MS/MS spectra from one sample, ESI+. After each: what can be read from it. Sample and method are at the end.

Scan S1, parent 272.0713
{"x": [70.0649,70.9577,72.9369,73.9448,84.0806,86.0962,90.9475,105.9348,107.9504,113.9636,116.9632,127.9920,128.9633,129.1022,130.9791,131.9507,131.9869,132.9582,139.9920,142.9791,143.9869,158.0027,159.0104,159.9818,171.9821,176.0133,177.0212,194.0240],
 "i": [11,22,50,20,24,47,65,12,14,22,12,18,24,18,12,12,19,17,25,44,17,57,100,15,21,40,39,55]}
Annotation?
Probably not a sample metabolite as such: iron adduct ion, FeC11H20O4+. Confidence 0.93. It comes off at 2.9 min.

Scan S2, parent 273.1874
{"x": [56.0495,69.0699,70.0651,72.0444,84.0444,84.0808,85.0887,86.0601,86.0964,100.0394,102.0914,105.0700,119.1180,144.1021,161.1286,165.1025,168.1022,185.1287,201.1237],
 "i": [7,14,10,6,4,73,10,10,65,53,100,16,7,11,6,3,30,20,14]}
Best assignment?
Fragments with one fitting formula: 70.0651 C4H8N+, 69.0699 C5H9+, 56.0495 C3H6N+. It comes off at 2.9 min.

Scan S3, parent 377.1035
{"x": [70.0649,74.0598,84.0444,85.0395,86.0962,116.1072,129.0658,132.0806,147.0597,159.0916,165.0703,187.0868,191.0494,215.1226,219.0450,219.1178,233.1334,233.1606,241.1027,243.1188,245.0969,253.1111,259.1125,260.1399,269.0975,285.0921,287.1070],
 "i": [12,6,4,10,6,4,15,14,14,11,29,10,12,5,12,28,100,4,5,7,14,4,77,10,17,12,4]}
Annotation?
Fragments with one fitting formula: 132.0806 C9H10N+, 129.0658 C5H9N2O2+, 70.0649 C4H8N+. It comes off at 2.9 min.

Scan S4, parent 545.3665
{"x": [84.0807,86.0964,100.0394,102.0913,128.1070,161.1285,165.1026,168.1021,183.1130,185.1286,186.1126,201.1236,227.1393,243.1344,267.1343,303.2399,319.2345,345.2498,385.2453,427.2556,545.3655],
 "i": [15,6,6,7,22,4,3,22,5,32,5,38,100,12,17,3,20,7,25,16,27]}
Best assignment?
Tentatively CC(=O)N(O)CCCCCNC(=O)CCC(=O)NCCCCCNC(=O)CCC(=O)N(O)CCCCCN or a related isomer (C25H48N6O7, [M+H]+). Confidence 0.52. It comes off at 2.9 min.
Ranked candidates for C25H48N6O7 [M+H]+: CC(=O)N(O)CCCCCNC(=O)CCC(=O)N(O)CCCCCNC(=O)CCC(=O)NCCCCCN 15% | CC(=O)NCCCCCNC(=O)CCC(=O)N(O)CCCCCNC(=O)CCC(=O)N(O)CCCCCN 8% | CC(=O)N(O)CCCCCNC(=O)CCC(=O)NCCCCCNC(=O)CCC(=O)N(O)CCCCCN 5% | other 72%

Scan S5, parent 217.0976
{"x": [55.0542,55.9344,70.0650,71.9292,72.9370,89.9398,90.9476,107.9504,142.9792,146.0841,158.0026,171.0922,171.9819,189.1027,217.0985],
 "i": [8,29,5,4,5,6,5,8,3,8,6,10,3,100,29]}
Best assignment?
Neutral losses: CO to 189.1027, CH2O2 to 171.0922. C12H13N2O2+; most likely C12H12N2O2 as [M+H]+. No structure assigned. Confidence 0.82. It comes off at 2.9 min.

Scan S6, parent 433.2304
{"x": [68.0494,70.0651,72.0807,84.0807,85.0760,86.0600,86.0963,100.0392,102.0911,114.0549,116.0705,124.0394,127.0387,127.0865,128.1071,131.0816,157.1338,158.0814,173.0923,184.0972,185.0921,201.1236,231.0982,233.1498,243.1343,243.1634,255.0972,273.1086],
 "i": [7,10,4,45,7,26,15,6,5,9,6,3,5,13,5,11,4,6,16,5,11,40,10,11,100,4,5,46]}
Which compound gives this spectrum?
Ion formula probably C18H33N4O8+. Confidence 0.63. It comes off at 2.9 min.
Ranked candidates for C18H32N4O8 [M+H]+: O=C(O)CN1CCCN(CC(=O)O)CCN(CC(=O)O)CCCN(CC(=O)O)CC1 9% | CC(=O)NCCCCCN(O)C(=O)CCC(=O)NCCCN(O)C(=O)CCC(=O)O (in silico) 3% | other 88%

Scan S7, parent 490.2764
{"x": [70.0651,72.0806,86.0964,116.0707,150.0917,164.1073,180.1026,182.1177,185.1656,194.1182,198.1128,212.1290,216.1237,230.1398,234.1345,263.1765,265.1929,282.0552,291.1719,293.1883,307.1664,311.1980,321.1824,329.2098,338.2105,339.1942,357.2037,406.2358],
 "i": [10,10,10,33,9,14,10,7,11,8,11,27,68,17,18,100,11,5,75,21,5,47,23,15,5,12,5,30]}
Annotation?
Fragments with one fitting formula: 164.1073 C10H14NO+, 116.0707 C5H10NO2+, 86.0964 C5H12N+. It comes off at 2.9 min.

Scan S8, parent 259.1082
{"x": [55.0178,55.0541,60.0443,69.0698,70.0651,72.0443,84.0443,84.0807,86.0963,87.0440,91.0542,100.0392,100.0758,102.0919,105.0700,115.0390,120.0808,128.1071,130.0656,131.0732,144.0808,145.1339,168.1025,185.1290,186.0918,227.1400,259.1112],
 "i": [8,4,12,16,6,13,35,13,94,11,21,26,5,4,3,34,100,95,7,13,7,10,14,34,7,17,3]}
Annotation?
Main product ions: 120.0808 C8H10N+, 115.0390 C5H7O3+, 100.0392 C4H6NO2+, 84.0443 C4H6NO+. Ion formula probably C14H15N2O3+. Confidence 0.67. It comes off at 3.0 min.

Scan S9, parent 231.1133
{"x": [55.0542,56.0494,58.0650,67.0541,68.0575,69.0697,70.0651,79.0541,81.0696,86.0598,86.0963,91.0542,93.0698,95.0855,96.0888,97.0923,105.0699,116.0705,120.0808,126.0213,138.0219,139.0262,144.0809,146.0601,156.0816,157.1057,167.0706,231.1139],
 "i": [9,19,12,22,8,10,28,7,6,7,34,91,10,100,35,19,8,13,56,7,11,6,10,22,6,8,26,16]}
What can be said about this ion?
Ion formula probably C13H15N2O2+. Confidence 0.84. It comes off at 3.0 min.

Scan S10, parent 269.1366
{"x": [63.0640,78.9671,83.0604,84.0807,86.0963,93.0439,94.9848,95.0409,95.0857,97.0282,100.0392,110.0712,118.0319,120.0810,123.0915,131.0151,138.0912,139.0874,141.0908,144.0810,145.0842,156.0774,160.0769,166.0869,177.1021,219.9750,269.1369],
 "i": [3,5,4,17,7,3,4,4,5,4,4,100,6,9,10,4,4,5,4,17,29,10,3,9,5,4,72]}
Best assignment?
Fragments with one fitting formula: 144.0810 C10H10N+, 110.0712 C5H8N3+, 84.0807 C5H10N+. Commonly read as 110.0712 (histidine immonium), 84.0807 (lysine or pipecolate immonium), though other structures fit. Formula candidates: C10H17N6O3+ 0.10. It comes off at 3.0 min.

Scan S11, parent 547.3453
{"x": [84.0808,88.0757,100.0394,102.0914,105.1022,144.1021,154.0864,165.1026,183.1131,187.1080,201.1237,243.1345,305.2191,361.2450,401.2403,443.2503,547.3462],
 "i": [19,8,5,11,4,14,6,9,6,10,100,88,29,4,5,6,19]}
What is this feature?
[M+H]+ of C24H46N6O8; best candidate, uncertain: CC(=O)N(O)CCCCCNC(=O)CCC(=O)N(O)CCCCCNC(=O)CCC(=O)N(O)CCCCN. Confidence 0.51. It comes off at 3.0 min.
Ranked candidates for C24H46N6O8 [M+H]+: CC(=O)N(O)CCCCCNC(=O)CCC(=O)N(O)CCCCCNC(=O)CCC(=O)N(O)CCCCN 51% | other 49%

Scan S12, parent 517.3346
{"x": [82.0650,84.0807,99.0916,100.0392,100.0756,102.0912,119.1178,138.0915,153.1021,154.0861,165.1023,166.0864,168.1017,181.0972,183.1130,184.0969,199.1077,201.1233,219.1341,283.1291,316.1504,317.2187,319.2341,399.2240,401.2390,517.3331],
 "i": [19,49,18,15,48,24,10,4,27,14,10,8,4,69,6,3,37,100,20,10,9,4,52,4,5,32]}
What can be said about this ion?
Tentatively abloxime / IC202C, NCCCCCN(O)C(=O)CCC(=O)NCCCCCN(O)C(=O)CCC(=O)NCCCCC=NO or a related isomer (C23H44N6O7, [M+H]+). Confidence 0.65. It comes off at 3.0 min.
Ranked candidates for C23H44N6O7 [M+H]+: abloxime / IC202C, NCCCCCN(O)C(=O)CCC(=O)NCCCCCN(O)C(=O)CCC(=O)NCCCCC=NO 21% | other 79%

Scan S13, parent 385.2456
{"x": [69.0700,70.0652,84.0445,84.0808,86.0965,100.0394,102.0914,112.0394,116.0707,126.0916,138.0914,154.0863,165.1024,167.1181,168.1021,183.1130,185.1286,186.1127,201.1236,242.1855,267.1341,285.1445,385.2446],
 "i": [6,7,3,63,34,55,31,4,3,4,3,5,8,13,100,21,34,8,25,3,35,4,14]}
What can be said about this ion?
Assigned ions: 267.1341 C13H19N2O4+, 168.1021 C9H14NO2+, 100.0394 C4H6NO2+, 84.0808 C5H10N+. C18H33N4O5+; most likely C18H32N4O5 as [M+H]+. No structure assigned. Likely class: Macrolactams. Confidence 0.85. It comes off at 3.0 min.

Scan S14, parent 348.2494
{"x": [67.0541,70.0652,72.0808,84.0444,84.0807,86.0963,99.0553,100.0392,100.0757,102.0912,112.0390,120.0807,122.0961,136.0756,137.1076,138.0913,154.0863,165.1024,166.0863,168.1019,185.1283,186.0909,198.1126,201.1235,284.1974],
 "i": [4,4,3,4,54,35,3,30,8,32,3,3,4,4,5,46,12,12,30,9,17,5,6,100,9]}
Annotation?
Fragments with one fitting formula: 138.0913 C8H12NO+, 86.0963 C5H12N+, 84.0807 C5H10N+. Commonly read as 86.0963 (leucine or isoleucine immonium), 84.0807 (lysine or pipecolate immonium), though other structures fit. Formula candidates: C16H34N3O5+ 0.46. It comes off at 3.0 min.

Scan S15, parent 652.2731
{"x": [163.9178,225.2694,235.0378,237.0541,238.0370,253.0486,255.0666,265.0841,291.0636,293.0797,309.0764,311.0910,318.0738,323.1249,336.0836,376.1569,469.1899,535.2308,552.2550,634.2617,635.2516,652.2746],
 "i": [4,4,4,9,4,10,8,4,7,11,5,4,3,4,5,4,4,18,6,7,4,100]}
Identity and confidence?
Neutral losses: H2O to 634.2617. It comes off at 3.0 min.

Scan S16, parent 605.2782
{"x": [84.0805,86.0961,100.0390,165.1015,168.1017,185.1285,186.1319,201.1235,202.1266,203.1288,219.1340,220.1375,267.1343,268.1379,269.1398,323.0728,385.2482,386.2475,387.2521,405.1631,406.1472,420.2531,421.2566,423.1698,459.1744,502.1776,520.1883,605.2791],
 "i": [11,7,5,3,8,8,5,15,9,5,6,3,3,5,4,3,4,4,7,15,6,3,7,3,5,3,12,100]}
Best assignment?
Fragments with one fitting formula: 100.0390 C4H6NO2+, 86.0961 C5H12N+, 84.0805 C5H10N+. Commonly read as 86.0961 (leucine or isoleucine immonium), 84.0805 (lysine or pipecolate immonium), though other structures fit. Formula candidates: C31H42N4NaO5S+ 0.08. It comes off at 3.0 min.

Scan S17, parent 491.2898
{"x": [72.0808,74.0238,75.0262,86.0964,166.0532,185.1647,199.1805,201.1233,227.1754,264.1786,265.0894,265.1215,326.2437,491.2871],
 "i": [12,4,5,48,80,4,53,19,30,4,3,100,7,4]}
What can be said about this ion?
Fragments with one fitting formula: 86.0964 C5H12N+, 72.0808 C4H10N+. Commonly read as 86.0964 (leucine or isoleucine immonium), though other structures fit. It comes off at 3.0 min.

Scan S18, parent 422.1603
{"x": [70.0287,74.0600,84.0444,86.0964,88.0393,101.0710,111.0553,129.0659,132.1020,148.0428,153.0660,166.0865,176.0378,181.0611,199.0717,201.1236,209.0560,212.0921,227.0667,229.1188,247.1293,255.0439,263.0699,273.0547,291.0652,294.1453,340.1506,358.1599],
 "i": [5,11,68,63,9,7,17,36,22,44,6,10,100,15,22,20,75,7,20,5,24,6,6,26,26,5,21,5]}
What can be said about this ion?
Fragments: 209.0560 C9H9N2O4+, 176.0378 C6H10NO3S+, 86.0964 C5H12N+, 84.0444 C4H6NO+. Ion formula probably C16H28N3O8S+. Confidence 0.61. It comes off at 3.0 min.
Ranked candidates for C16H27N3O8S [M+H]+: CCC(C)C(NC(=O)C(S)C(N)CCC(=O)O)C(=O)NC(CC(=O)O)C(=O)O 12% | CC(C)CC(NC(=O)C(CC(=O)O)NC(=O)C(CS)NC(=O)C(C)O)C(=O)O (in silico) 8% | other 80%

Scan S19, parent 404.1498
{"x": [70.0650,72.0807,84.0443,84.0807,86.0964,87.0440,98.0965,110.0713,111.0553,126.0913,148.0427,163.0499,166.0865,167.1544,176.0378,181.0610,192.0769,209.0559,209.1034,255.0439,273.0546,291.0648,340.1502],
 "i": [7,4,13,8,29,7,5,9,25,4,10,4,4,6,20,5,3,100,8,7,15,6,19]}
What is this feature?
Fragments with one fitting formula: 111.0553 C5H7N2O+, 86.0964 C5H12N+, 84.0443 C4H6NO+. Commonly read as 86.0964 (leucine or isoleucine immonium), though other structures fit. Formula candidates: C16H26N3O7S+ 0.34. It comes off at 3.0 min.

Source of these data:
Species: Streptomyces coelicolor
Instrument: Orbitrap ID-X
Sample metadata: extract: butanol; method: Orbitrap ID-X LC-MS/MS
Data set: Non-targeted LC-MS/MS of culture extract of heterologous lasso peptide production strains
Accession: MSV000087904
